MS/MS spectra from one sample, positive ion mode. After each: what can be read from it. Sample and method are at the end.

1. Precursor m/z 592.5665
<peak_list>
<p x="592.5753" height="20"/>
<p x="575.4193" height="7"/>
<p x="574.5543" height="59" annotation="C38H72NO2+ (loss of H2O)"/>
<p x="556.5781" height="9"/>
<p x="556.5298" height="13"/>
<p x="389.3569" height="8"/>
<p x="353.1380" height="4"/>
<p x="322.3172" height="8"/>
<p x="304.2997" height="100" annotation="C21H38N+"/>
<p x="304.2689" height="3"/>
<p x="290.2901" height="2"/>
<p x="287.2695" height="3"/>
<p x="270.2743" height="12"/>
<p x="108.0814" height="3"/>
</peak_list>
Likely the lipid Cer 38:2;O2 (C38H73NO3, [M+H]+). This scan alone may not settle the call. (p = 0.73). RT = 11.9 min

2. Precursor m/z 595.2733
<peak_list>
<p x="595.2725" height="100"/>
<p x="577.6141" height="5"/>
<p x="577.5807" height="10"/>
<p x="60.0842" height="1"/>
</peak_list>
Best ion formula, uncertain: C28H44NaO12+. This ion alone may not settle the call. RT = 11.9 min

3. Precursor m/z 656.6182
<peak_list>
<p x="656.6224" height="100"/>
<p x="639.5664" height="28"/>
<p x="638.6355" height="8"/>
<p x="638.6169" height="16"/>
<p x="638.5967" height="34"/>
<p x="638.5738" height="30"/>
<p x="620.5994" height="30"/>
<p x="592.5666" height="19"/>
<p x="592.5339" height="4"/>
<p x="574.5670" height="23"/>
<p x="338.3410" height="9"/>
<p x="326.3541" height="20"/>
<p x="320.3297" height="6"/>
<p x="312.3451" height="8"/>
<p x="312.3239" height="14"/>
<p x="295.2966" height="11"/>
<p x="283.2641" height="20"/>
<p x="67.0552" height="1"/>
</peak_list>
Best ion formula, uncertain: C40H82NO5+. RT = 11.9 min

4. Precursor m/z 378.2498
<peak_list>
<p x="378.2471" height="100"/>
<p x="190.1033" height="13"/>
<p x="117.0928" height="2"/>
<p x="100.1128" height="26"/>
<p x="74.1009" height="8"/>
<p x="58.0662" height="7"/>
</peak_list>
Low-mass fragments fit 100.1128 C6H14N+, 58.0662 C3H8N+. No confident formula. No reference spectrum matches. RT = 11.9 min

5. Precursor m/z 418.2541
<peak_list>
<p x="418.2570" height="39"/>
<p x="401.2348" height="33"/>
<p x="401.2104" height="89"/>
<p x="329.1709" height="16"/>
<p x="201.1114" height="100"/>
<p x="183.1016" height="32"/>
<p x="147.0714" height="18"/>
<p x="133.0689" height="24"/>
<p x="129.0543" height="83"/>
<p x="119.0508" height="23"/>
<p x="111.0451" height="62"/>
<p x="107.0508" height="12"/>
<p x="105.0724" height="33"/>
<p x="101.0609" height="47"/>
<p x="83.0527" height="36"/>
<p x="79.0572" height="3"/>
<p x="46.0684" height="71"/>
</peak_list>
Low-mass fragments fit 111.0451 C6H7O2+, 101.0609 C5H9O2+. No confident formula. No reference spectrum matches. RT = 12.0 min

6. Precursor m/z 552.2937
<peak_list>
<p x="552.3003" height="53" annotation="C32H42NO7+ (precursor)"/>
<p x="385.2055" height="12" annotation="C26H27NO2+•"/>
<p x="325.1428" height="33" annotation="C20H21O4+"/>
<p x="277.1196" height="17"/>
<p x="269.1143" height="17"/>
<p x="265.1254" height="14"/>
<p x="253.1246" height="12" annotation="C17H17O2+"/>
<p x="239.1086" height="11" annotation="C16H15O2+"/>
<p x="193.0877" height="14" annotation="C11H13O3+"/>
<p x="189.0907" height="17" annotation="C12H13O2+"/>
<p x="177.0909" height="12" annotation="C11H13O2+"/>
<p x="171.0812" height="10" annotation="C12H11O+"/>
<p x="163.0758" height="100" annotation="C10H11O2+"/>
<p x="159.0778" height="10"/>
<p x="147.0793" height="27"/>
<p x="145.0639" height="24"/>
<p x="133.0643" height="60" annotation="C9H9O+"/>
<p x="121.0639" height="12" annotation="C8H9O+"/>
<p x="119.0489" height="12" annotation="C8H7O+"/>
<p x="107.0489" height="40" annotation="C7H7O+"/>
<p x="105.0709" height="15" annotation="C8H9+"/>
<p x="75.0455" height="10" annotation="C3H7O2+"/>
</peak_list>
Best ion formula, uncertain: C32H42NO7+. (p = 0.80). RT = 12.0 min

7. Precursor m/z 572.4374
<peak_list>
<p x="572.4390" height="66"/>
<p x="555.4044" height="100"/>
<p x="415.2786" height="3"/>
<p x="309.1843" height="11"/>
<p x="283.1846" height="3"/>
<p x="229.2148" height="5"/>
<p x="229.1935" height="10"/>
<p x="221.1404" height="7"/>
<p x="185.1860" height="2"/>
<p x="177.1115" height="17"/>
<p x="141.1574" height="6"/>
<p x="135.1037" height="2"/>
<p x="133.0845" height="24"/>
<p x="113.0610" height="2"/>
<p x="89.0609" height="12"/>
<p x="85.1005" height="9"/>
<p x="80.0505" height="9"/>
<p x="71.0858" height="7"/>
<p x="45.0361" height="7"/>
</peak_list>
Low-mass fragments fit 89.0609 C4H9O2+, 85.1005 C6H13+, 80.0505 C5H6N+, 71.0858 C5H11+. No confident formula. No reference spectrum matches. RT = 12.0 min

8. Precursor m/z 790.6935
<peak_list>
<p x="773.3752" height="29"/>
<p x="705.6629" height="19"/>
<p x="705.6085" height="5" annotation="C44H81O6+ (loss of C5H11N)"/>
<p x="705.5860" height="5"/>
<p x="701.6137" height="79" annotation="C45H81O5+ (loss of C4H11NO)"/>
<p x="683.5924" height="23"/>
<p x="683.5750" height="18"/>
<p x="665.5974" height="70"/>
<p x="665.5696" height="5" annotation="C41H77O6+"/>
<p x="601.5201" height="13" annotation="C39H69O4+"/>
<p x="593.5490" height="100" annotation="C38H73O4+"/>
<p x="401.3602" height="33"/>
<p x="401.3328" height="14" annotation="C26H43NO2+•"/>
<p x="384.3239" height="31"/>
<p x="341.2960" height="32"/>
<p x="327.2902" height="44" annotation="C20H39O3+"/>
<p x="122.0954" height="2"/>
<p x="106.0870" height="4"/>
<p x="90.0970" height="8"/>
<p x="85.1011" height="2"/>
</peak_list>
Best ion formula, uncertain: C49H92NO6+. (p = 0.79). RT = 12.0 min

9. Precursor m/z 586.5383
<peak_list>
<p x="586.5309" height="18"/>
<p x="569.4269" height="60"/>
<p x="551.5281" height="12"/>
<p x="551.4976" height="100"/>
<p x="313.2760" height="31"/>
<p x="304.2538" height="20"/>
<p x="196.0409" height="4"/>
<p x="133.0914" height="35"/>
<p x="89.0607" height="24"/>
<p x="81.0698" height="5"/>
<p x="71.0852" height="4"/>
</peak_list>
The ion is C35H72NO5+. RT = 12.0 min

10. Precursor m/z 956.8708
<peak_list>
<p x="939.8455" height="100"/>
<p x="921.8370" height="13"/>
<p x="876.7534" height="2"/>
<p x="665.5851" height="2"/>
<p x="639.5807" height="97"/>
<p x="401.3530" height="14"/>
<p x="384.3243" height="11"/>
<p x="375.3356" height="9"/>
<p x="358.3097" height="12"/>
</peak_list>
Mass differences fit NH3 to 939.8455, H2O + NH3 to 921.8370. No confident formula. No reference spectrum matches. RT = 12.1 min

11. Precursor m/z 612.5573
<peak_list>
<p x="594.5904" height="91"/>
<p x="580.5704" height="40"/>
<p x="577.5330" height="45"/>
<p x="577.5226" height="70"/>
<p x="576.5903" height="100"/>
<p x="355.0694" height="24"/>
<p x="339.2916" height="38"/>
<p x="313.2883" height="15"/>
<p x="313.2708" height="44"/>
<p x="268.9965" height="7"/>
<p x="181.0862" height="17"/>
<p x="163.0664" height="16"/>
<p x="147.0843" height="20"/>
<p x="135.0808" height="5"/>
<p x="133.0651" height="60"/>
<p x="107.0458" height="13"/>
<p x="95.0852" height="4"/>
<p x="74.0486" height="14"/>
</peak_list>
The ion is C37H74NO5+. RT = 12.1 min

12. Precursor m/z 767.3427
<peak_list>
<p x="767.3420" height="100" annotation="C36H56NaO16+ (precursor)"/>
<p x="395.2001" height="5"/>
<p x="395.1740" height="5" annotation="C20H27O8+"/>
<p x="395.1515" height="3"/>
</peak_list>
Best ion formula, uncertain: C36H56NaO16+. (p = 0.54). RT = 12.1 min

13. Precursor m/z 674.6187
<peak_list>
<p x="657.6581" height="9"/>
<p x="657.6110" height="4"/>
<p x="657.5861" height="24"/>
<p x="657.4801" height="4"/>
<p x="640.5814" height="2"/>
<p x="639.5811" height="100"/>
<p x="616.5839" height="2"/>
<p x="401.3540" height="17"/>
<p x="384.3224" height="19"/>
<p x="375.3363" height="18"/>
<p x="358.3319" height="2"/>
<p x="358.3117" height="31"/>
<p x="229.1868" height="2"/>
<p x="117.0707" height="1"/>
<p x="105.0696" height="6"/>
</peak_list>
Mass differences fit H2O + NH3 to 639.5811. Candidate ion formulas, none certain: C42H80N3O3+ (score 0.12, explains 83%); C40H85NO4P+ (score 0.08, explains 83%). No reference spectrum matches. RT = 12.1 min

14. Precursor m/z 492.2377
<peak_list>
<p x="492.2396" height="100" annotation="C29H34NO6+ (precursor)"/>
<p x="457.2053" height="7" annotation="C29H29O5+ (loss of H2O + NH3)"/>
<p x="325.1388" height="14"/>
<p x="295.1354" height="5" annotation="C19H19O3+"/>
<p x="269.1166" height="6" annotation="C17H17O3+"/>
<p x="267.1028" height="5" annotation="C17H15O3+"/>
<p x="251.1076" height="5" annotation="C17H15O2+"/>
<p x="249.0995" height="6" annotation="C13H15NO4+•"/>
<p x="207.1009" height="9" annotation="C12H15O3+"/>
<p x="189.0913" height="10" annotation="C12H13O2+"/>
<p x="177.0900" height="7"/>
<p x="171.0814" height="7" annotation="C12H11O+"/>
<p x="163.0751" height="52" annotation="C10H11O2+"/>
<p x="159.0818" height="16" annotation="C11H11O+"/>
<p x="147.0800" height="8" annotation="C10H11O+"/>
<p x="145.0634" height="26"/>
<p x="133.0645" height="39" annotation="C9H9O+"/>
<p x="121.0643" height="10" annotation="C8H9O+"/>
<p x="115.0523" height="5"/>
<p x="107.0486" height="27" annotation="C7H7O+"/>
<p x="105.0698" height="21" annotation="C8H9+"/>
<p x="91.0557" height="7" annotation="C7H7+"/>
</peak_list>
Likely formula C29H30O6 ([M+NH4]+, ion C29H34NO6+). (p = 0.95). RT = 12.1 min.
Chance of each structure for C29H30O6 [M+NH4]+: c1ccc(OCC2CO2)c(Cc2cccc(Cc3ccccc3OCC3CO3)c2OCC2CO2)c1: 0.09; CC(c1ccc(OCC2CO2)cc1)(c1ccc(OCC2CO2)cc1)c1ccc(OCC2CO2)cc1: 0.06; c1cc(OCC2CO2)ccc1Cc1ccc(Cc2ccc(OCC3CO3)cc2)c(OCC2CO2)c1: 0.04; something else: 0.81

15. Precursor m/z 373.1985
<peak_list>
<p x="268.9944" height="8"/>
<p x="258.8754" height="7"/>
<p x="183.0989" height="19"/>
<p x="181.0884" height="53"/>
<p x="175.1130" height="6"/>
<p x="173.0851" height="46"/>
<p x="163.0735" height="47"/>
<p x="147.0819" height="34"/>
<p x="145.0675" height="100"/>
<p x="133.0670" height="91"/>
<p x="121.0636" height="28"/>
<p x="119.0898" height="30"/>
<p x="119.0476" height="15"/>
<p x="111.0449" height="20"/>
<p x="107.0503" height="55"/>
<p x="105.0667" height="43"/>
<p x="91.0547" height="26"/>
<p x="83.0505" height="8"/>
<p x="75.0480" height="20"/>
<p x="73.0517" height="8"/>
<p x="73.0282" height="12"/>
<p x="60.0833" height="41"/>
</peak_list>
Best ion formula, uncertain: C22H29O5+. This ion alone may not settle the call. RT = 12.1 min

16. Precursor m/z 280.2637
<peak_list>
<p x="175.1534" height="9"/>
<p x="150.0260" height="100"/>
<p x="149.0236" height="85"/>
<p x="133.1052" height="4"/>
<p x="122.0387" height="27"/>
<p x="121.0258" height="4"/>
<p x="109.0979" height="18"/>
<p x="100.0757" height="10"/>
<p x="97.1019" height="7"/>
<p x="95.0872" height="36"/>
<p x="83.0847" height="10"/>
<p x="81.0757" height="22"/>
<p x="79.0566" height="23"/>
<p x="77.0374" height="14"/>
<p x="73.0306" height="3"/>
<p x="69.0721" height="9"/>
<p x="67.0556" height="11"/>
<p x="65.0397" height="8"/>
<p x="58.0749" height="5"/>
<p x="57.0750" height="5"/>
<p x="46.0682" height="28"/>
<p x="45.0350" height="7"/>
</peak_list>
Best ion formula, uncertain: C18H34NO+. Some main peaks are unassigned, so the spectrum may be mixed. RT = 12.1 min

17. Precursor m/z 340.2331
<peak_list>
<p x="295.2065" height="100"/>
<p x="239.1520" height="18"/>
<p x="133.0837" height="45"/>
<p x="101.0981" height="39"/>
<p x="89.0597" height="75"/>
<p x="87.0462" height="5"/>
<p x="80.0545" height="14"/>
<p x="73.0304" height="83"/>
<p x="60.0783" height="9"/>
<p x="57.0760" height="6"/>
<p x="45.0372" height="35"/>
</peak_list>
Best ion formula, uncertain: C15H34NO7+. This spectrum alone may not be enough to confirm it. Some main peaks are unassigned, so the spectrum may be mixed. RT = 12.2 min

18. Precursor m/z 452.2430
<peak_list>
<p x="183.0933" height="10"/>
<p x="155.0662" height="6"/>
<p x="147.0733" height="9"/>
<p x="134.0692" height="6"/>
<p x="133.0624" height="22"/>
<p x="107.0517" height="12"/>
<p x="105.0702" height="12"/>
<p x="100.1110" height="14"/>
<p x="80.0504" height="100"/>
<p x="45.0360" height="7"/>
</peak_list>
Low-mass fragments fit 105.0702 C8H9+, 80.0504 C5H6N+. No confident formula. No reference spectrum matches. RT = 12.2 min

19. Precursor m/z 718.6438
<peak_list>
<p x="702.6271" height="2"/>
<p x="701.6188" height="42" annotation="C44H81N2O4+ (loss of NH3)"/>
<p x="683.6065" height="22" annotation="C44H79N2O3+ (loss of H2O + NH3)"/>
<p x="682.5972" height="1"/>
<p x="666.5875" height="3"/>
<p x="665.5955" height="100" annotation="C44H77N2O2+ (loss of 2 H2O + NH3)"/>
<p x="401.3516" height="35"/>
<p x="384.3263" height="41" annotation="C26H42NO+"/>
<p x="367.3001" height="2"/>
<p x="355.2981" height="4"/>
<p x="131.0853" height="1"/>
<p x="117.0702" height="1"/>
<p x="105.0696" height="2"/>
</peak_list>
Likely formula C44H80N2O4 ([M+NH4]+, ion C44H84N3O4+). (p = 0.72). RT = 12.2 min.
Chance of each structure for C44H80N2O4 [M+NH4]+: CCCCCCC(O)CCCCCCCCCCC(=O)NCc1cccc(CNC(=O)CCCCCCCCCCC(O)CCCCCC)c1: 0.30; CCCCCCC(O)CCCCCCCCCCC(=O)NCc1ccc(CNC(=O)CCCCCCCCCCC(O)CCCCCC)cc1: 0.08; something else: 0.62

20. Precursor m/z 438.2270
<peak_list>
<p x="353.1564" height="28" annotation="C25H21O2+ (loss of CH11NO3)"/>
<p x="353.1367" height="100" annotation="C21H21O5+ (loss of C5H11N)"/>
<p x="223.1102" height="11"/>
<p x="197.1021" height="5"/>
<p x="181.0854" height="15" annotation="C10H13O3+"/>
<p x="163.0755" height="66" annotation="C10H11O2+"/>
<p x="133.0869" height="4"/>
<p x="133.0668" height="70"/>
<p x="107.9691" height="59"/>
<p x="107.0481" height="49"/>
<p x="105.0735" height="8"/>
<p x="105.0673" height="23"/>
<p x="91.0548" height="82" annotation="C7H7+"/>
<p x="89.0595" height="14"/>
<p x="60.0825" height="9"/>
<p x="46.0675" height="3"/>
</peak_list>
Best ion formula, uncertain: C26H32NO5+. (p = 0.68). RT = 12.2 min

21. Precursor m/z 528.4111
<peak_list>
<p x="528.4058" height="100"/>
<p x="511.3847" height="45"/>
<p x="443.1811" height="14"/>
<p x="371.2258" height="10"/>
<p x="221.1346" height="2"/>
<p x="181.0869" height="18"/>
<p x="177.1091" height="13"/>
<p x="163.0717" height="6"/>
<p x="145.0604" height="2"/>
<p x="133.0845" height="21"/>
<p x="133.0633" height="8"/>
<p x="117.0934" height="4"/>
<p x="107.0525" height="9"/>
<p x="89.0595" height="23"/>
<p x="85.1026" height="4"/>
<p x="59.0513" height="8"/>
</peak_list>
Mass differences fit NH3 to 511.3847. Low-mass fragments fit 89.0595 C4H9O2+, 85.1026 C6H13+. No confident formula. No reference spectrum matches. RT = 12.2 min

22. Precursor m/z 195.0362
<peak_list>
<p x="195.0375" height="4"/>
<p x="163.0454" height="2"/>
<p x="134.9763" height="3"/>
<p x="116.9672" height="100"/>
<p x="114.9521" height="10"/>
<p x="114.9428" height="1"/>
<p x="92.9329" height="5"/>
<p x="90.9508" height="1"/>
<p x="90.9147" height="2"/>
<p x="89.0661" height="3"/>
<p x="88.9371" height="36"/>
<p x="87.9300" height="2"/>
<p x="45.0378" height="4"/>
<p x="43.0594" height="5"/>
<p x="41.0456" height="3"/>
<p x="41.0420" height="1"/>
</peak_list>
Reads as inorganic or metal-containing ion. (p = 0.80). RT = 12.2 min

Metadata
Source given for the study: unidentified soil organisms
MS platform: TripleTOF 5600
Study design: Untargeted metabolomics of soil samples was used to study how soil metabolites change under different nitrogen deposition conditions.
Method: positive mode, TripleTOF 5600
Material: soil
Study: Nitrogen deposition soil samples
